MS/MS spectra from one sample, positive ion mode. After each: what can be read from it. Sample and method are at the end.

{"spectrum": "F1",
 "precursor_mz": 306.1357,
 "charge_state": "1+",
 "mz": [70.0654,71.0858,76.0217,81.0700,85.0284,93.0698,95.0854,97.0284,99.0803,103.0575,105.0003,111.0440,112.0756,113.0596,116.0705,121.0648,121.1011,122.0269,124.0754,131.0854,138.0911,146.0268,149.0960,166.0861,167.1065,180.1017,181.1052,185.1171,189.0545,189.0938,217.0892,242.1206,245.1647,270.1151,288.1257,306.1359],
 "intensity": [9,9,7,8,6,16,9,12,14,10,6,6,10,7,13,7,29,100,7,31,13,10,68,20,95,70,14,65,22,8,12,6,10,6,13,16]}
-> Likely formula C13H23NO5S ([M+H]+, ion C13H24NO5S+). Confidence 0.86. Retention time: 3.1 min.
Peaks: m/z 70.0654 C4H8N+; m/z 71.0858 C5H11+; m/z 76.0217 C2H6NS+; m/z 81.0700 C6H9+; m/z 85.0284 C4H5O2+; m/z 93.0698 C7H9+; m/z 95.0854 C7H11+; m/z 97.0284 C5H5O2+; m/z 99.0803 C6H11O+; m/z 103.0575 C5H11S+; m/z 105.0003 C3H5O2S+; m/z 111.0440 C6H7O2+; m/z 112.0756 C6H10NO+; m/z 113.0596 C6H9O2+; m/z 116.0705 C5H10NO2+; m/z 121.0648 C8H9O+; m/z 121.1011 C9H13+; m/z 122.0269 C3H8NO2S+; m/z 124.0754 C7H10NO+; m/z 131.0854 C10H11+; m/z 138.0911 C8H12NO+; m/z 146.0268 C5H8NO2S+; m/z 149.0960 C10H13O+; m/z 166.0861 C9H12NO2+; m/z 167.1065 C10H15O2+; m/z 180.1017 C10H14NO2+; m/z 185.1171 C10H17O3+; m/z 189.0938 C9H17O2S+; m/z 217.0892 C10H17O3S+ (C3H7NO2 lost); m/z 242.1206 C12H20NO2S+ (CH2O2 + H2O lost); m/z 270.1151 C13H20NO3S+ (2 H2O lost); m/z 288.1257 C13H22NO4S+ (H2O lost); m/z 306.1359 precursor

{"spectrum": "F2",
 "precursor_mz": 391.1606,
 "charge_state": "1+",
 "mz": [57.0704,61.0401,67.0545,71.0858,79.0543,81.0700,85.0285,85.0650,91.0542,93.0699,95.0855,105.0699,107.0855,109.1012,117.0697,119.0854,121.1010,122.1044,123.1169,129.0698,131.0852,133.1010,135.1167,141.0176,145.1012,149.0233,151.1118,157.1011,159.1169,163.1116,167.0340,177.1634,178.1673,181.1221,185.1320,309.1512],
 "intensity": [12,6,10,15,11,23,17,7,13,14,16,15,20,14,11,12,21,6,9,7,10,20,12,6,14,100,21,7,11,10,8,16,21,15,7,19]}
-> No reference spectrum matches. Tentative formulas, best first: C17H27O10+ 0.51. Top candidate: [M+H]+ of C17H26O10. Under C17H27O10+: main product ions: 185.1320 C14H17+, 181.1221 C11H17O2+, 177.1634 C13H21+, 167.0340 C8H7O4+, 163.1116 C11H15O+, 159.1169 C12H15+, 157.1011 C12H13+, 151.1118 C10H15O+, 149.0233 C8H5O3+, 145.1012 C11H13+, 141.0176 C6H5O4+, 135.1167 C10H15+, 133.1010 C10H13+, 131.0852 C10H11+, 129.0698 C10H9+, 123.1169 C9H15+, 121.1010 C9H13+, 119.0854 C9H11+, 117.0697 C9H9+, 109.1012 C8H13+, 107.0855 C8H11+, 105.0699 C8H9+, 95.0855 C7H11+, 93.0699 C7H9+, 91.0542 C7H7+, 85.0650 C5H9O+, 85.0285 C4H5O2+, 81.0700 C6H9+, 79.0543 C6H7+, 71.0858 C5H11+, 67.0545 C5H7+, 57.0704 C4H9+. Retention time: 3.2 min.

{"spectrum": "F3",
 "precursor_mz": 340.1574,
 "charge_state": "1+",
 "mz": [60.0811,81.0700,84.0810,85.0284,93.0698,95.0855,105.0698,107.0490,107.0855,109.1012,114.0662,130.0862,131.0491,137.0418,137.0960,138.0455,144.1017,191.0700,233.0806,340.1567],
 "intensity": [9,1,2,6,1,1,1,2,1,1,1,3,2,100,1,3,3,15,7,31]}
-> Likely formula C17H26NO4S ([M]+, ion C17H26NO4S+). Confidence 0.76. Retention time: 3.3 min.
Peaks: m/z 60.0811 C3H10N+; m/z 85.0284 C4H5O2+; m/z 137.0418 C8H9S+; m/z 191.0700 C11H11O3+; m/z 233.0806 C13H13O4+; m/z 340.1567 precursor
Structure candidates for C17H26NO4S [M]+, most likely first: CSC(CC(=O)OC(CC(=O)O)C[N+](C)(C)C)c1ccccc1 (in silico) (0.16); something else (0.84)

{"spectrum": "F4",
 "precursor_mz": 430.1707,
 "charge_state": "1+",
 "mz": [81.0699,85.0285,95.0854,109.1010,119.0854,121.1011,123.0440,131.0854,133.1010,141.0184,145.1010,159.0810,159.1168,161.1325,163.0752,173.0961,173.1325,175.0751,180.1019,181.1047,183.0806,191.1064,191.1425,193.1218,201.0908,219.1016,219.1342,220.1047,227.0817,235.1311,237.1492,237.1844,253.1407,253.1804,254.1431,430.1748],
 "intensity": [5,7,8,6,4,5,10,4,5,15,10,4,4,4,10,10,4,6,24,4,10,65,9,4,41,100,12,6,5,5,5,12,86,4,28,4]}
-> Best ion formula, uncertain: C19H28NO10+. This scan alone may not settle the call. Confidence 0.64. Retention time: 3.4 min.
Peaks: m/z 81.0699 C6H9+; m/z 85.0285 C4H5O2+; m/z 95.0854 C7H11+; m/z 109.1010 C8H13+; m/z 121.1011 C9H13+; m/z 123.0440 C7H7O2+; m/z 131.0854 C10H11+; m/z 133.1010 C10H13+; m/z 141.0184 C6H5O4+; m/z 145.1010 C11H13+; m/z 159.1168 C12H15+; m/z 161.1325 C12H17+; m/z 163.0752 C10H11O2+; m/z 173.0961 C12H13O+; m/z 175.0751 C11H11O2+; m/z 180.1019 C10H14NO2+; m/z 183.0806 C13H11O+; m/z 191.1064 C12H15O2+; m/z 191.1425 C13H19O+; m/z 193.1218 C12H17O2+; m/z 201.0908 C13H13O2+; m/z 219.1016 C13H15O3+; m/z 237.1492 C14H21O3+; m/z 237.1844 C15H25O2+; m/z 430.1748 precursor

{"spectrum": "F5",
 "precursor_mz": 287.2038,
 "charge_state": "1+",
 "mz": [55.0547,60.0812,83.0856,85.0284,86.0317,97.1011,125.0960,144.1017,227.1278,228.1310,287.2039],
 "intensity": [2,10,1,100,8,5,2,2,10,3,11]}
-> Best ion formula, uncertain: C15H28NO4+. What was isolated is the M+1 isotope of that ion. Confidence 0.85. Retention time: 3.4 min.

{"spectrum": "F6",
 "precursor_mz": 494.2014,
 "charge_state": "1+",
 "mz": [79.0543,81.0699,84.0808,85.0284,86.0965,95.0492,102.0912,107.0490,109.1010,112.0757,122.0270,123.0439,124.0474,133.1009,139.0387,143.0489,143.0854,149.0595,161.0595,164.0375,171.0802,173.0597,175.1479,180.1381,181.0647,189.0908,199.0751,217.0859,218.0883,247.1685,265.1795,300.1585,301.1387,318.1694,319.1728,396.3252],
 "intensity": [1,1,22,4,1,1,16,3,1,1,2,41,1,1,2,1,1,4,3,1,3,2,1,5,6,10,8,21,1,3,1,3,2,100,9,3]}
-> Likely formula C24H31NO10 ([M+H]+, ion C24H32NO10+). Confidence 0.78. Retention time: 3.4 min.
Peaks: m/z 84.0808 C5H10N+; m/z 102.0912 C5H12NO+; m/z 123.0439 C7H7O2+; m/z 149.0595 C9H9O2+; m/z 180.1381 C11H18NO+; m/z 181.0647 C13H9O+; m/z 189.0908 C12H13O2+; m/z 199.0751 C13H11O2+; m/z 217.0859 C13H13O3+; m/z 318.1694 C18H24NO4+

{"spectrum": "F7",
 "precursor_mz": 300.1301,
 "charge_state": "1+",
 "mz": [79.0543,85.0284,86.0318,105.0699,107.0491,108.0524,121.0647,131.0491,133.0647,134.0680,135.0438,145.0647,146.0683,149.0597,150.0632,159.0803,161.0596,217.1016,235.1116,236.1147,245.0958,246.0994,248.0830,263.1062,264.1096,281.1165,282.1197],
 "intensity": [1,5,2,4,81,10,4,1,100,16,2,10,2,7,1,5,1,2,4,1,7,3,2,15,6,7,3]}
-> [M+H]+ of C18H18O4; probably Enterolactone, O=C1OCC(Cc2cccc(O)c2)C1Cc1cccc(O)c1 or a near isomer. What was isolated is the M+1 isotope of that ion. Confidence 0.72. Retention time: 3.5 min.

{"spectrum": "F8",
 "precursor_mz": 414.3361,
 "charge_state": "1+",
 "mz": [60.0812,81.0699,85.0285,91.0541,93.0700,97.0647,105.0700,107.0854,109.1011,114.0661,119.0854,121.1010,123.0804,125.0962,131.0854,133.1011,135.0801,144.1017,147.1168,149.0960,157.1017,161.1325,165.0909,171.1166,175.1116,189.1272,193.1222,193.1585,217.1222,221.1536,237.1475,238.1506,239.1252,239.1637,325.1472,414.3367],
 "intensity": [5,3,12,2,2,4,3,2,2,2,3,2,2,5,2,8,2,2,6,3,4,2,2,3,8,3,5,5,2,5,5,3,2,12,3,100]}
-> Best ion formula, uncertain: C27H44NO2+. This ion alone may not settle the call. Confidence 0.68. Retention time: 3.5 min.
Peaks: m/z 60.0812 C3H10N+; m/z 81.0699 C6H9+; m/z 85.0285 C4H5O2+; m/z 91.0541 C7H7+; m/z 93.0700 C7H9+; m/z 97.0647 C6H9O+; m/z 105.0700 C8H9+; m/z 107.0854 C8H11+; m/z 109.1011 C8H13+; m/z 119.0854 C9H11+; m/z 121.1010 C9H13+; m/z 123.0804 C8H11O+; m/z 125.0962 C8H13O+; m/z 131.0854 C10H11+; m/z 133.1011 C10H13+; m/z 135.0801 C9H11O+; m/z 144.1017 C7H14NO2+; m/z 147.1168 C11H15+; m/z 149.0960 C10H13O+; m/z 157.1017 C12H13+; m/z 161.1325 C12H17+; m/z 165.0909 C10H13O2+; m/z 171.1166 C13H15+; m/z 175.1116 C12H15O+; m/z 189.1272 C13H17O+; m/z 193.1222 C12H17O2+; m/z 193.1585 C13H21O+; m/z 217.1222 C14H17O2+; m/z 221.1536 C14H21O2+; m/z 414.3367 precursor

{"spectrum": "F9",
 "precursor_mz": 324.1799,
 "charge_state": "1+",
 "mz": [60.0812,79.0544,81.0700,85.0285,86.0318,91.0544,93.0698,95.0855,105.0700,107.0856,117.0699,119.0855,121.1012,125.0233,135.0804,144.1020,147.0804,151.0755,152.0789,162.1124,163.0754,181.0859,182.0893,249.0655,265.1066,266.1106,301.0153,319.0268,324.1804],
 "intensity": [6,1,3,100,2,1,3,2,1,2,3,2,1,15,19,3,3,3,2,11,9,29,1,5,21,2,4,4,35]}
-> Likely formula C17H25NO5 ([M+H]+, ion C17H26NO5+). Confidence 0.84. Retention time: 3.7 min.
Peaks: m/z 60.0812 C3H10N+; m/z 85.0285 C4H5O2+; m/z 125.0233 C6H5O3+; m/z 135.0804 C9H11O+; m/z 162.1124 C7H16NO3+; m/z 163.0754 C10H11O2+; m/z 181.0859 C10H13O3+; m/z 265.1066 C14H17O5+ (C3H9N lost); m/z 324.1804 precursor

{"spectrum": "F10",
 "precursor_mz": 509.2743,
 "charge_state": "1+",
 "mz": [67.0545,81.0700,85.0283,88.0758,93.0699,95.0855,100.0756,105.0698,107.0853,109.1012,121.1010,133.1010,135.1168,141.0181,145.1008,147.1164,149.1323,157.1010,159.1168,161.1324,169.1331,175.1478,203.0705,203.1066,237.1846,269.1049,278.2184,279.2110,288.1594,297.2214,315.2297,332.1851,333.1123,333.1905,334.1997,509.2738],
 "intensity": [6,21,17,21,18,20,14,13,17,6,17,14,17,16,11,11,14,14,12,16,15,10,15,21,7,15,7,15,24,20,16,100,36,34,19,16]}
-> Best ion formula, uncertain: C27H41O9+. Confidence 0.59. Retention time: 3.7 min.
Peaks: m/z 67.0545 C5H7+; m/z 81.0700 C6H9+; m/z 85.0283 C4H5O2+; m/z 93.0699 C7H9+; m/z 95.0855 C7H11+; m/z 105.0698 C8H9+; m/z 107.0853 C8H11+; m/z 109.1012 C8H13+; m/z 121.1010 C9H13+; m/z 133.1010 C10H13+; m/z 135.1168 C10H15+; m/z 141.0181 C6H5O4+; m/z 145.1008 C11H13+; m/z 147.1164 C11H15+; m/z 149.1323 C11H17+; m/z 157.1010 C12H13+; m/z 159.1168 C12H15+; m/z 161.1324 C12H17+; m/z 175.1478 C13H19+; m/z 203.0705 C12H11O3+; m/z 203.1066 C13H15O2+; m/z 237.1846 C15H25O2+; m/z 279.2110 C21H27+; m/z 297.2214 C21H29O+; m/z 509.2738 precursor

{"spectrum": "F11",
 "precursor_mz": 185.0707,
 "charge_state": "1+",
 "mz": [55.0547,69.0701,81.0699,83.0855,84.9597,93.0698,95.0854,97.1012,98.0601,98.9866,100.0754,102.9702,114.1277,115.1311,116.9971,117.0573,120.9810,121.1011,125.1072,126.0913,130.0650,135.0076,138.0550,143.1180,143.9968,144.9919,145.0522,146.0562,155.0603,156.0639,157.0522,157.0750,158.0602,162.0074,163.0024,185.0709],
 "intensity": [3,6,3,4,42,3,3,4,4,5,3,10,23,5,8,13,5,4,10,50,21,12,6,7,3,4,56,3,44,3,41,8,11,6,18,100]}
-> Likely formula C11H8N2O ([M+H]+, ion C11H9N2O+). Retention time: 3.8 min.

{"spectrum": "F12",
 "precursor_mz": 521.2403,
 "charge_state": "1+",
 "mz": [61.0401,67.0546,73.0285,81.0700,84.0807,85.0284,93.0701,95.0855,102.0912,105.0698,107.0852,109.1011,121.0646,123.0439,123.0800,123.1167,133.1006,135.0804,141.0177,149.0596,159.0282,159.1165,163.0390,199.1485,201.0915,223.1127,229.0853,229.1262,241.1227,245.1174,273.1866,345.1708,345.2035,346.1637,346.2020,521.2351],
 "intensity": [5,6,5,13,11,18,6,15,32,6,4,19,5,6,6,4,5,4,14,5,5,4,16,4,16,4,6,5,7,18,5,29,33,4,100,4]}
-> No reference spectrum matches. Formula: undetermined. Small ions: 133.1006 C10H13+, 109.1011 C8H13+, 105.0698 C8H9+, 102.0912 C5H12NO+, 95.0855 C7H11+, 93.0701 C7H9+, 85.0284 C4H5O2+, 84.0807 C5H10N+, 81.0700 C6H9+, 67.0546 C5H7+. Retention time: 3.8 min.

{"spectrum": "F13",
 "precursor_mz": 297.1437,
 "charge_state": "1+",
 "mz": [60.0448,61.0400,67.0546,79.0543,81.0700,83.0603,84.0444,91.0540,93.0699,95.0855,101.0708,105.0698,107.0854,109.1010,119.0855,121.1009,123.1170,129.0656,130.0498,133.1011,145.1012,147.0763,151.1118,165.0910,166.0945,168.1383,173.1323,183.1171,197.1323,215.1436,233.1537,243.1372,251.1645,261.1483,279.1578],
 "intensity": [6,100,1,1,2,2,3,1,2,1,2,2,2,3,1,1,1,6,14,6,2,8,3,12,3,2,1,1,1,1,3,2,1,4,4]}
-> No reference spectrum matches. Tentative formulas, best first: C14H21N2O5+ 0.44. Small ions: 147.0763 C5H11N2O3+, 133.1011 C10H13+, 130.0498 C5H8NO3+, 129.0656 C5H9N2O2+, 60.0448 C2H6NO+. Retention time: 3.8 min.

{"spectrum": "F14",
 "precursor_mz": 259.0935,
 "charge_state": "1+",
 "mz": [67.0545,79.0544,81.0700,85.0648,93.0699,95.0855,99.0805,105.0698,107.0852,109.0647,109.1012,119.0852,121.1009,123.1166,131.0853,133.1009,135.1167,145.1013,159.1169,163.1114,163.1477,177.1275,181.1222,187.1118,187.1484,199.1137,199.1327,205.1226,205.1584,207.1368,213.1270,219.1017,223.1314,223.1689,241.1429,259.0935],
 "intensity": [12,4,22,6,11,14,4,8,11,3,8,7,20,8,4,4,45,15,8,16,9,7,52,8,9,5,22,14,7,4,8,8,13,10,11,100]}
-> The ion is C13H16NaO4+. This ion alone may not settle the call. Confidence 0.92. Retention time: 3.8 min.
Peaks: m/z 67.0545 C5H7+; m/z 79.0544 C6H7+; m/z 81.0700 C6H9+; m/z 85.0648 C5H9O+; m/z 93.0699 C7H9+; m/z 95.0855 C7H11+; m/z 99.0805 C6H11O+; m/z 105.0698 C8H9+; m/z 107.0852 C8H11+; m/z 109.0647 C7H9O+; m/z 109.1012 C8H13+; m/z 119.0852 C9H11+; m/z 121.1009 C9H13+; m/z 123.1166 C9H15+; m/z 131.0853 C10H11+; m/z 133.1009 C10H13+; m/z 135.1167 C10H15+; m/z 145.1013 C11H13+; m/z 163.1114 C11H15O+ (C2HNaO3 lost); m/z 219.1017 C13H15O3+ (HNaO lost); m/z 259.0935 precursor

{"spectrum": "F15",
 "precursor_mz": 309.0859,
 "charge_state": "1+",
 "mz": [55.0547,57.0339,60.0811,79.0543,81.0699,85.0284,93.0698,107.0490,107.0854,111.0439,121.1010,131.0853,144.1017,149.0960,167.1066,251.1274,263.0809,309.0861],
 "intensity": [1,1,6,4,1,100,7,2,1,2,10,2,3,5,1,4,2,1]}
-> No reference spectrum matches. Tentative formulas, best first: C17H13N2O4+ 0.69. Top candidate: [M+H]+ of C17H12N2O4. Under C17H13N2O4+: peaks explained: 85.0284 C4H5O2+, 79.0543 C6H7+. Retention time: 3.8 min.

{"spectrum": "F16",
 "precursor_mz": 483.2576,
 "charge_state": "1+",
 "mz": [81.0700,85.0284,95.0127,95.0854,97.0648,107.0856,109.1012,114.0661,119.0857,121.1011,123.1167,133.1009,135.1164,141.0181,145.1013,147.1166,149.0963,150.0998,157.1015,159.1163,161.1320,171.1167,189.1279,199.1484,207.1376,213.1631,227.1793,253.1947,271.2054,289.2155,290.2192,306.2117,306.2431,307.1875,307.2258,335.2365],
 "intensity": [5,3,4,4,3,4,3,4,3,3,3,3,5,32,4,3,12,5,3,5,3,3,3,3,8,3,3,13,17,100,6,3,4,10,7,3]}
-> Best ion formula, uncertain: C25H39O9+. Confidence 0.57. Retention time: 3.9 min.
Peaks: m/z 81.0700 C6H9+; m/z 95.0127 C5H3O2+; m/z 107.0856 C8H11+; m/z 135.1164 C10H15+; m/z 141.0181 C6H5O4+; m/z 149.0963 C10H13O+; m/z 159.1163 C12H15+; m/z 207.1376 C13H19O2+; m/z 253.1947 C19H25+; m/z 271.2054 C19H27O+; m/z 289.2155 C19H29O2+; m/z 307.2258 C19H31O3+
Structure candidates for C25H38O9 [M+H]+, most likely first: 11-beta-hydroxyandrosterone-3-glucuronide, CC12CC(O)C3C(CCC4CC(OC5OC(C(=O)O)C(O)C(O)C5O)CCC43C)C1CCC2=O (0.40); something else (0.60)

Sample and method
Organism: Homo sapiens
Mass spectrometer: Q Exactive
Material: urine
Method: C18 RP-UHPLC, positive mode, Q Exactive
Data set: IIN - Seed Urine Data
Keywords: Urine, Diabetes, Human
Accession: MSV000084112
